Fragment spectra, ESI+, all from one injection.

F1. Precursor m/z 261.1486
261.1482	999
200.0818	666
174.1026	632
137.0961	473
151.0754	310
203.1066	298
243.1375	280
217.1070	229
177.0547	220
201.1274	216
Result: Ion C16H21O3+, likely [M+H]+ of C16H20O3; structure open. (p = 0.74). RT = 7.5 min

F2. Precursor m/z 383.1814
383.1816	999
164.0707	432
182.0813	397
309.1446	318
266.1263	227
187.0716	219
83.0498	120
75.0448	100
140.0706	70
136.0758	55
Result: Ion formula probably C18H27N2O7+. (p = 0.57). RT = 3.7 min

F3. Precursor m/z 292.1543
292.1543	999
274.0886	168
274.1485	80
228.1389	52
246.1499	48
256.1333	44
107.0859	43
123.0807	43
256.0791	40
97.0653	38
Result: Composition C16H22NO4+; not identified further. (p = 0.90). RT = 2.8 min

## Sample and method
Source given for the study: Bacillariophyta
Mass spectrometer: Q Exactive
Preparation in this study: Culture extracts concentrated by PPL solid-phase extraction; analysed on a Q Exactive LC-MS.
Extract: PPL solid-phase extraction
Title: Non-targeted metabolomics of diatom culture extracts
Tags: Diatom, Exometabolome, Environmental Metabolomics
Accession: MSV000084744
